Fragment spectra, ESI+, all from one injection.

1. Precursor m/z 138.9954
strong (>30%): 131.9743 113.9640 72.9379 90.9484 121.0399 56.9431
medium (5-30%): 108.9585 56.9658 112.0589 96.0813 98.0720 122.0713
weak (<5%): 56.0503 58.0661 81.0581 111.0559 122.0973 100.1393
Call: Reads as inorganic or metal-containing ion. Confidence 0.80. Retention 6.4 min.

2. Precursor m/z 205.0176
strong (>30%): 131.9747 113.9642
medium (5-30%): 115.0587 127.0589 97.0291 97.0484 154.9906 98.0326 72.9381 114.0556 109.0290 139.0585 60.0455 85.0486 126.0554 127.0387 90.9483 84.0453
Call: Reads as iron adduct ion (FeC9H11NO+). Confidence 0.60. Retention 6.5 min.

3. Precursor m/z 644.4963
strong (>30%): 89.0606 [C4H9O2+] 133.0863 [C6H13O3+] 459.2819 [C20H43O11+]
medium (5-30%): 644.4959 [C32H70NO11+ (precursor)] 177.1122 [C8H17O4+] 87.0448 [C4H7O2+] 107.0709 [C4H11O3+]
weak (<5%): 131.0707 [C6H11O3+] 247.7892 87.9128 138.0233
Call: C32H70NO11+; most likely C32H66O11 as [M+NH4]+. No structure assigned. Class: Organooxygen compounds. Confidence 0.89. Retention 6.5 min.
Chance of each structure for C32H66O11 [M+NH4]+: CCCCCCCCCCCCOCCOCCOCCOCCOCCOCCOCCOCCOCCOCCO (37%); CC(C)CC(C)CC(CC(C)C)OCCOCCOCCOCCOCCOCCOCCOCCOCCOCCO (6%); CCCCCCCCCCC(C)OCCOCCOCCOCCOCCOCCOCCOCCOCCOCCO (in silico) (4%); something else (53%)

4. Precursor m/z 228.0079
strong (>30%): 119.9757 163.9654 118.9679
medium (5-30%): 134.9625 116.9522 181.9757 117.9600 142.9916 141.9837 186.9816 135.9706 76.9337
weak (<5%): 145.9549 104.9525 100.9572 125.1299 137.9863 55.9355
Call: Reads as inorganic or metal-containing ion. Confidence 0.80. Retention 6.4 min.

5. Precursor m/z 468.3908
strong (>30%): 89.0605 283.1758 [C12H27O7+] 133.0863
medium (5-30%): 177.1126 451.3619 [C24H51O7+]
weak (<5%): 468.3859 [C24H54NO7+ (precursor)] 239.1494 [C10H23O6+] 329.9724 132.1417 116.8647 71.0865 52.9497 51.0569 62.8916
Call: C24H54NO7+; most likely C24H50O7 as [M+NH4]+. No structure assigned. Class: Organooxygen compounds. Confidence 0.88. Retention 6.5 min.
Chance of each structure for C24H50O7 [M+NH4]+: Hexaethylene glycol monododecyl ether, CCCCCCCCCCCCOCCOCCOCCOCCOCCOCCO (15%); CCCCCCCCCCC(C)OCCOCCOCCOCCOCCOCCO (in silico) (5%); CCCCCCCC(CCCC)OCCOCCOCCOCCOCCOCCO (4%); something else (76%)

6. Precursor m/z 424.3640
strong (>30%): 89.0605 239.1494 [C10H23O6+] 133.0863
medium (5-30%): 177.1130 407.3382 [C22H47O6+] 195.1232 [C8H19O5+]
weak (<5%): 107.0709 [C4H11O3+] 57.0708 [C4H9+] 151.0967 91.9627 71.0865
Call: Likely Laureth-5, CCCCCCCCCCCCOCCOCCOCCOCCOCCO or a close isomer (C22H46O6, [M+NH4]+). Class: Organooxygen compounds. Confidence 0.77. Retention 6.5 min.
Chance of each structure for C22H46O6 [M+NH4]+: Laureth-5, CCCCCCCCCCCCOCCOCCOCCOCCOCCO (49%); CCCCCCCCCCC(C)OCCOCCOCCOCCOCCO (17%); CCCCCCCCCC(CC)OCCOCCOCCOCCOCCO (9%); CCCCCCCC(CCCC)OCCOCCOCCOCCOCCO (4%); something else (21%)

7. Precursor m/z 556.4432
strong (>30%): 89.0602 [C4H9O2+] 371.2269 [C16H35O9+] 133.0859 [C6H13O3+]
medium (5-30%): 556.4399 [C28H62NO9+ (precursor)] 177.1119 [C8H17O4+] 107.0705 [C4H11O3+]
weak (<5%): 87.0446 327.2010 91.9700 539.4116 283.1758
Call: Likely Octaethylene glycol monododecyl ether, CCCCCCCCCCCCOCCOCCOCCOCCOCCOCCOCCOCCO or a close isomer (C28H58O9, [M+NH4]+). Class: Organooxygen compounds. Confidence 0.74. Retention 6.5 min.
Chance of each structure for C28H58O9 [M+NH4]+: Octaethylene glycol monododecyl ether, CCCCCCCCCCCCOCCOCCOCCOCCOCCOCCOCCOCCO (74%); something else (26%)

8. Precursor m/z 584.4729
strong (>30%): 89.0602 [C4H9O2+] 371.2269 [C16H35O9+] 133.0858 [C6H13O3+]
medium (5-30%): 584.4727 [C30H66NO9+ (precursor)] 177.1118 [C8H17O4+] 87.0445 [C4H7O2+]
weak (<5%): 107.0705 283.1752 567.4482 103.0389
Call: [M+NH4]+ of C30H62O9; a weak lead is CCCCCCCCCCCCCCOCCOCCOCCOCCOCCOCCOCCOCCO or something close to it. Class: Organooxygen compounds. Confidence 0.59. Retention 6.5 min.
Chance of each structure for C30H62O9 [M+NH4]+: CCCCCCCCCCCCCCOCCOCCOCCOCCOCCOCCOCCOCCO (59%); something else (41%)

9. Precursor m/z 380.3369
strong (>30%): 89.0603 195.1226 [C8H19O5+] 133.0860
medium (5-30%): 363.3096 [C20H43O5+] 107.0705 [C4H11O3+] 151.0963 [C6H15O4+] 380.3328 [C20H46NO5+ (precursor)]
weak (<5%): 177.1117 57.0707 [C4H9+] 71.0861 134.8764 160.1469 174.9876 98.0120
Call: [M+NH4]+ of C20H42O5; a weak lead is 3,6,9,12-Tetraoxatetracosan-1-ol, CCCCCCCCCCCCOCCOCCOCCOCCO or something close to it. Class: Organooxygen compounds. Confidence 0.69. Retention 6.4 min.
Chance of each structure for C20H42O5 [M+NH4]+: 3,6,9,12-Tetraoxatetracosan-1-ol, CCCCCCCCCCCCOCCOCCOCCOCCO (69%); 2-[2-[2-(2-dodecan-2-yloxyethoxy)ethoxy]ethoxy]ethanol, CCCCCCCCCCC(C)OCCOCCOCCOCCO (9%); 2-[2-[2-(2-dodecan-3-yloxyethoxy)ethoxy]ethoxy]ethanol, CCCCCCCCCC(CC)OCCOCCOCCOCCO (6%); something else (16%)

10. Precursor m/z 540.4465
strong (>30%): 89.0602 327.2009 [C14H31O8+] 133.0859
medium (5-30%): 540.4493 [C28H62NO8+ (precursor)] 177.1115
weak (<5%): 107.0704 71.0863 87.0444 112.9622 198.8580 365.1274 468.5544 273.2372 207.8302 208.7654 65.9453
Call: [M+NH4]+ of C28H58O8; a weak lead is CCCCCCCCCCCCCCOCCOCCOCCOCCOCCOCCOCCO or something close to it. Class: Organooxygen compounds. Confidence 0.61. Retention 6.5 min.
Chance of each structure for C28H58O8 [M+NH4]+: CCCCCCCCCCCCCCOCCOCCOCCOCCOCCOCCOCCO (61%); something else (39%)

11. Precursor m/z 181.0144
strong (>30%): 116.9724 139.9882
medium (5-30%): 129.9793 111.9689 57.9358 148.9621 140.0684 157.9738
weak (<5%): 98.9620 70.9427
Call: Reads as inorganic or metal-containing ion. Confidence 0.80. Retention 6.4 min.

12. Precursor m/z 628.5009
strong (>30%): 89.0606 [C4H9O2+] 133.0861 [C6H13O3+] 415.2546 [C18H39O10+]
medium (5-30%): 628.5022 [C32H70NO10+ (precursor)] 87.0449 [C4H7O2+] 177.1124 [C8H17O4+]
weak (<5%): 82.8787 290.1396 296.1391 70.0238
Call: [M+NH4]+ of C32H66O10; a weak lead is CCCCCCCCCCCCCCOCCOCCOCCOCCOCCOCCOCCOCCOCCO or something close to it. Class: Organooxygen compounds. Confidence 0.65. Retention 6.5 min.
Chance of each structure for C32H66O10 [M+NH4]+: CCCCCCCCCCCCCCOCCOCCOCCOCCOCCOCCOCCOCCOCCO (65%); something else (35%)

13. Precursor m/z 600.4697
strong (>30%): 89.0602 [C4H9O2+] 133.0860 [C6H13O3+]
medium (5-30%): 415.2550 [C18H39O10+] 600.4644 [C30H66NO10+ (precursor)] 177.1116 [C8H17O4+] 87.0445 [C4H7O2+] 525.3441
weak (<5%): 99.0243 202.2504 83.9469
Call: Likely Polidocanol, CCCCCCCCCCCCOCCOCCOCCOCCOCCOCCOCCOCCOCCO or a close isomer (C30H62O10, [M+NH4]+). Class: Organooxygen compounds. Confidence 0.85. Retention 6.5 min.
Chance of each structure for C30H62O10 [M+NH4]+: Polidocanol, CCCCCCCCCCCCOCCOCCOCCOCCOCCOCCOCCOCCOCCO (85%); something else (15%)

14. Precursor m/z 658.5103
strong (>30%): 89.0604 [C4H9O2+] 133.0860 [C6H13O3+] 459.2813 [C20H43O11+] 658.5107 [C33H72NO11+ (precursor)]
medium (5-30%): 177.1118 [C8H17O4+] 87.0447 [C4H7O2+] 258.0098
weak (<5%): 300.8237 254.9355 256.1621 237.8024 269.8798 273.7090 169.0547
Call: C33H72NO11+; most likely C33H68O11 as [M+NH4]+. No structure assigned. Class: Organooxygen compounds. Confidence 0.77. Retention 6.4 min.
Chance of each structure for C33H68O11 [M+NH4]+: C13-Alcohol-10-ethoxylate, CCCCCCCCCCCCCOCCOCCOCCOCCOCCOCCOCCOCCOCCOCCO (23%); CCCCCCCCCCCC(C)OCCOCCOCCOCCOCCOCCOCCOCCOCCOCCO (20%); CC(C)CCCCCCCCCCOCCOCCOCCOCCOCCOCCOCCOCCOCCOCCO (5%); something else (52%)

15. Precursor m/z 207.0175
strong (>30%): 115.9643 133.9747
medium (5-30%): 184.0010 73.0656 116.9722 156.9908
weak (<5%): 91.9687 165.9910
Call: Reads as inorganic or metal-containing ion. Confidence 0.80. Retention 6.4 min.

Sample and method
Species: Solanum tuberosum
MS platform: Orbitrap
Material: tuber skin (periderm)
Extract: methanol with 1% acetic acid
Repository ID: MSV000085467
